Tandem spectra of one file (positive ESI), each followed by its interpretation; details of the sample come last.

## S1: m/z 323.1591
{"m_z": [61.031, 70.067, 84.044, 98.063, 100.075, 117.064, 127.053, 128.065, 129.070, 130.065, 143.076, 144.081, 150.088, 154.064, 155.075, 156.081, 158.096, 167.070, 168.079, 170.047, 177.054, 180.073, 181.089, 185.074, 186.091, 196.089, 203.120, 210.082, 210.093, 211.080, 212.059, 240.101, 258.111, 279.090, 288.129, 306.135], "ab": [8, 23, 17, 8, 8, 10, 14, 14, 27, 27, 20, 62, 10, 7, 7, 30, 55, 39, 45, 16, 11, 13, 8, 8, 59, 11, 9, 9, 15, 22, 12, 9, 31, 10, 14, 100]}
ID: Losses from the precursor: NH3 to 306.135. Candidate ion formulas, none certain: C16H23N2O5+ (80% of fragment height). Assuming C16H23N2O5+: main product ions: 306.135 C16H20NO5+, 258.111 C15H16NO3+, 240.101 C15H14NO2+, 210.093 C14H12NO+, 186.091 C12H12NO+, 177.054 C10H9O3+, 167.070 C9H11O3+, 158.096 C11H12N+, 156.081 C11H10N+, 154.064 C11H8N+, 144.081 C10H10N+, 130.065 C9H8N+, 129.070 C10H9+, 127.053 C10H7+, 100.075 C5H10NO+, 84.044 C4H6NO+. RT = 254 s

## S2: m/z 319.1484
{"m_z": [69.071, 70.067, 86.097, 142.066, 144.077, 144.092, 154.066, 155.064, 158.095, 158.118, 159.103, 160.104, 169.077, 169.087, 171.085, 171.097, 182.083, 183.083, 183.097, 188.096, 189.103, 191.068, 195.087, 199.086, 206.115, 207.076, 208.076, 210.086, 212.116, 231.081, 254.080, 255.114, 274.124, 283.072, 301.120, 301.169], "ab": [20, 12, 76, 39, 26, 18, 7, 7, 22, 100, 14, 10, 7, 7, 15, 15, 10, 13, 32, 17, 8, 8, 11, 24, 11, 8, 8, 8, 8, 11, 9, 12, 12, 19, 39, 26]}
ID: By mass alone: 142.066 C10H8N+, 86.097 C5H12N+, 69.071 C5H9+. RT = 249 s

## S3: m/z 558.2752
{"m_z": [70.067, 86.097, 173.090, 201.087, 245.113, 358.193, 558.283], "ab": [9, 4, 10, 12, 100, 9, 16], "ion": ["", "", "", "C8H13N2O4+", "C10H17N2O5+", "C11H28N5O8+", "C24H40N5O10+ precursor"]}
ID: Tentative composition C24H40N5O10+. (p = 0.61). RT = 253 s

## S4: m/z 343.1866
{"m_z": [68.052, 69.070, 70.068, 80.051, 86.098, 98.098, 106.065, 108.045, 132.080, 134.097, 136.114, 144.079, 148.112, 153.137, 160.078, 162.093, 163.126, 164.103, 176.110, 181.135, 183.113, 191.113, 194.116, 200.141, 231.149, 235.143, 243.147, 253.125, 259.142, 261.159, 271.145, 289.155, 307.151, 307.167, 325.170, 343.186], "ab": [4, 5, 6, 18, 10, 5, 4, 11, 8, 40, 42, 4, 15, 4, 6, 7, 5, 13, 5, 5, 8, 5, 4, 5, 20, 5, 29, 4, 100, 10, 22, 61, 5, 8, 12, 13], "ion": ["", "C5H9+", "", "", "C5H12N+", "", "", "C6H6NO+", "C9H10N+", "C9H12N+", "", "", "C10H14N+", "", "", "C10H12NO+", "", "", "", "", "C9H15N2O2+", "", "", "", "C14H19N2O+", "C13H19N2O2+", "", "", "", "C15H21N2O2+ loss of CH6O4", "C16H19N2O2+ loss of H8O4", "C16H21N2O3+ loss of 3 H2O", "", "C16H23N2O4+ loss of 2 H2O", "", "C16H27N2O6+ precursor"]}
ID: Tentative composition C16H27N2O6+. This scan alone may not settle the call. (p = 0.78). RT = 253 s.
Candidates for C8H13NO3 [2M+H]+, with the chance of each: Levetiracetam acid, CCC(C(=O)O)N1CCCC1=O (0.30); 1-acetylpiperidine-2-carboxylic acid, CC(=O)N1CCCCC1C(=O)O (0.03); 1-Acetamidocyclopentanecarboxylic acid, CC(=O)NC1(C(=O)O)CCCC1 (0.03); none of these (0.64)

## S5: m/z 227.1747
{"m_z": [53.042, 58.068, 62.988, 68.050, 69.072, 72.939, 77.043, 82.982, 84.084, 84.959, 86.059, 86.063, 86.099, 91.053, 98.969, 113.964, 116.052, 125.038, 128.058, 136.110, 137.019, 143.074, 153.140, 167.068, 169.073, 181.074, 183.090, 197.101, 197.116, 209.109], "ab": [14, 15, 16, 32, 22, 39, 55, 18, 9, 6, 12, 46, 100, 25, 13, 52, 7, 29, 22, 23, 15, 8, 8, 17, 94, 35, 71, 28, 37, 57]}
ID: Tentative composition C12H23N2O2+. Much of the strong signal is not assigned to this ion. RT = 256 s

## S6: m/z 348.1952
{"m_z": [55.058, 72.083, 74.061, 86.097, 130.085, 133.032, 148.097, 150.060, 171.148, 173.129, 180.102, 199.143, 203.119, 249.128, 330.204, 348.197], "ab": [16, 100, 4, 5, 4, 6, 4, 16, 84, 14, 3, 26, 3, 11, 3, 8], "ion": ["", "", "", "C5H12N+", "", "C5H9O2S+", "C6H14NO3+", "", "C9H19N2O+", "C8H17N2O2+", "", "C10H19N2O2+", "", "C10H21N2O3S+ loss of C5H9NO", "", "C15H30N3O4S+ precursor"]}
ID: Likely formula C15H29N3O4S ([M+H]+, ion C15H30N3O4S+). (p = 0.98). RT = 255 s.
Candidates for C15H29N3O4S [M+H]+, with the chance of each: Val-Val-Met, CSCCC(NC(=O)C(NC(=O)C(N)C(C)C)C(C)C)C(=O)O (0.39); none of these (0.61)

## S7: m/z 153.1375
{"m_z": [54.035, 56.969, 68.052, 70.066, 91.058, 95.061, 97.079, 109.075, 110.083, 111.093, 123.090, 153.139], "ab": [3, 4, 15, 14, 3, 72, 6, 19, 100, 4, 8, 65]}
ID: Candidate ion formulas, none certain: C9H17N2+ (62% of fragment height). Top candidate: [M+H]+ of C9H16N2. Assuming C9H17N2+: main product ions: 109.075 C6H9N2+, 95.061 C5H7N2+, 70.066 C4H8N+. RT = 251 s

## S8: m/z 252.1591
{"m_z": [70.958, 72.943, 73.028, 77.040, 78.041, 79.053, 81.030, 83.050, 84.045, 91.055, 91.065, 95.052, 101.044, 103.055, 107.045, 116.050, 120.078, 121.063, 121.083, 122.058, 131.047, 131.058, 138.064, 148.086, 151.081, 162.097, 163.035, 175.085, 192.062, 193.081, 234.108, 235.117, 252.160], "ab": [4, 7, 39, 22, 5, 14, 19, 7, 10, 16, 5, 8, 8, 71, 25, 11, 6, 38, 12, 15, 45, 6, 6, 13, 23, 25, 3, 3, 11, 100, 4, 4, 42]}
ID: Likely formula C14H21NO3 ([M+H]+, ion C14H22NO3+). Much of the strong signal is not assigned to this ion. RT = 251 s

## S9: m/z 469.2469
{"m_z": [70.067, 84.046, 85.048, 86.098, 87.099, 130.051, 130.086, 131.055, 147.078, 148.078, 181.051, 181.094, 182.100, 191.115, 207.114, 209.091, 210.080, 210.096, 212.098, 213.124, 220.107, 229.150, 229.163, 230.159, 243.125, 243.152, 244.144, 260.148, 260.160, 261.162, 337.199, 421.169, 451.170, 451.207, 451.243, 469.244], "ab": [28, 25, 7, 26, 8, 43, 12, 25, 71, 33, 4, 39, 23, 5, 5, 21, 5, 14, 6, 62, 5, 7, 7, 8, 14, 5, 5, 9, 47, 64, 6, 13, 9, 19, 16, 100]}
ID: Likely formula C21H33N5O7 ([M+H]+, ion C21H34N5O7+). The selected precursor is its M+1 isotope peak. (p = 0.86). RT = 254 s

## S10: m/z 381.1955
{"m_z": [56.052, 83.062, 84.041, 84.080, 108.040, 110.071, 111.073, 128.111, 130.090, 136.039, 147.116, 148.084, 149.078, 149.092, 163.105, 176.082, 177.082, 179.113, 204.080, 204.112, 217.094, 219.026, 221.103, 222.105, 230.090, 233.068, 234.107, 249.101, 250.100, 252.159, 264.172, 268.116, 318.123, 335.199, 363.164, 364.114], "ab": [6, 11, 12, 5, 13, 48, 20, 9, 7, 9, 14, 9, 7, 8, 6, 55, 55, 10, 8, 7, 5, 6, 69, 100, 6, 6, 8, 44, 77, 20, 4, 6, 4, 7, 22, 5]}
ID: Tentative composition C17H26N5O5+. The selected precursor is its M+1 isotope peak. (p = 0.77). RT = 249 s

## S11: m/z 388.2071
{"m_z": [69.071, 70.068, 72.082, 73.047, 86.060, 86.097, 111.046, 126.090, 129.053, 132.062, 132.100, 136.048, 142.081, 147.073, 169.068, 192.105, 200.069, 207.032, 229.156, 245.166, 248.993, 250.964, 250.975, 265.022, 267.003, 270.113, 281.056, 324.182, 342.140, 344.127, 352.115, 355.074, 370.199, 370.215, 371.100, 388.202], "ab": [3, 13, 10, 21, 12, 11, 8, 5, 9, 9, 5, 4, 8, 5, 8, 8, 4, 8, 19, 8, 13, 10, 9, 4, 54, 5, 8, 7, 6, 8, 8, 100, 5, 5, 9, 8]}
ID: By mass alone: 86.097 C5H12N+, 86.060 C4H8NO+, 72.082 C4H10N+. RT = 249 s

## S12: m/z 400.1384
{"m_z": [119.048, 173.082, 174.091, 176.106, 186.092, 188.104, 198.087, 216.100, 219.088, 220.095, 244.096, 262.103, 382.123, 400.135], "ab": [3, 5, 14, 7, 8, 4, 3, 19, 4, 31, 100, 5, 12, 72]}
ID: Candidate ion formulas, none certain: C13H26N3O9S+ (85% of fragment height). RT = 254 s

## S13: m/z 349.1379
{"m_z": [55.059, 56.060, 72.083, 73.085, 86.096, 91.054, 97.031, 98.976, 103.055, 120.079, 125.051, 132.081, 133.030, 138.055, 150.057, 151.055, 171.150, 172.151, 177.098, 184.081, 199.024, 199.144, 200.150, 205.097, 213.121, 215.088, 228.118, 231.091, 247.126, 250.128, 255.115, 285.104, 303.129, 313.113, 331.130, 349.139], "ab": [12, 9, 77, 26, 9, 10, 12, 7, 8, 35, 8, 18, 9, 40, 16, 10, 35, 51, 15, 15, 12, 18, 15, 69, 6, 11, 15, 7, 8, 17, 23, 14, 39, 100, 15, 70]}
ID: By mass alone: 132.081 C9H10N+, 103.055 C8H7+, 91.054 C7H7+, 86.096 C5H12N+. RT = 254 s

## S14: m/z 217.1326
{"m_z": [53.041, 56.053, 67.058, 77.042, 78.042, 79.055, 80.050, 81.036, 86.098, 92.051, 94.065, 108.083, 109.071, 117.056, 119.052, 121.079, 131.063, 132.084, 133.075, 135.090, 136.103, 145.074, 146.082, 147.095, 149.108, 155.073, 157.077, 159.092, 160.074, 160.105, 161.106, 171.093, 173.108, 188.133, 202.107, 217.134], "ab": [3, 2, 3, 4, 3, 2, 2, 6, 3, 2, 2, 2, 2, 3, 3, 4, 2, 2, 3, 10, 4, 5, 2, 2, 33, 2, 3, 9, 4, 2, 8, 5, 35, 4, 3, 100], "ion": ["", "", "", "", "", "C6H7+", "C5H6N+", "", "", "", "C6H8N+", "", "", "", "", "", "", "", "C8H9N2+ loss of C5H8O", "", "", "", "", "", "C9H13N2+ loss of C4H4O", "", "C10H9N2+ loss of C3H8O", "C10H11N2+ loss of C3H6O", "", "", "", "C11H11N2+ loss of C2H6O", "C11H13N2+ loss of C2H4O", "", "", "C13H17N2O+ precursor"]}
ID: Tentative composition C13H17N2O+. (p = 0.57). RT = 251 s

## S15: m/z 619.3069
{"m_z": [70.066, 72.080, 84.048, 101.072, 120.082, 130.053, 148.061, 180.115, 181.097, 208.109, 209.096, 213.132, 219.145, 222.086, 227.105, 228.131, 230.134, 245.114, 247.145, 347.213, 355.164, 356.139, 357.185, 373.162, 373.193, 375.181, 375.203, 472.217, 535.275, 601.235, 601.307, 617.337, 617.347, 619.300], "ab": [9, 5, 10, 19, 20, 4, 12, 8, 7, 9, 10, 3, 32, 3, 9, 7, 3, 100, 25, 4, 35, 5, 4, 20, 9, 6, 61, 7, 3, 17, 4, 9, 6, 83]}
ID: By mass alone: 120.082 C8H10N+, 101.072 C4H9N2O+, 70.066 C4H8N+. RT = 252 s

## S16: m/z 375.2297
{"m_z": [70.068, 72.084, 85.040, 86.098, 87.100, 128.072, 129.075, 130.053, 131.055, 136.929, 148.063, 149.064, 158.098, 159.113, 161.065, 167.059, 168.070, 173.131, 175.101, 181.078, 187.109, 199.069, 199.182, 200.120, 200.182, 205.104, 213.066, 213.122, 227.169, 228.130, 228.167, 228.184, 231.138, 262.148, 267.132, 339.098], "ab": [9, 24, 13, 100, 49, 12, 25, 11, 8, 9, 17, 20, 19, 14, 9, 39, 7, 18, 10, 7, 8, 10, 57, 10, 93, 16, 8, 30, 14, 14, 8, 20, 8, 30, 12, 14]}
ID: Tentative composition C17H32N3O6+. The selected precursor is its M+1 isotope peak. RT = 254 s

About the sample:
Source given for the study: vinegar
MS platform: Agilent 5977B,  TripleTOF5600
Run details: material: commercial vinegar
Project: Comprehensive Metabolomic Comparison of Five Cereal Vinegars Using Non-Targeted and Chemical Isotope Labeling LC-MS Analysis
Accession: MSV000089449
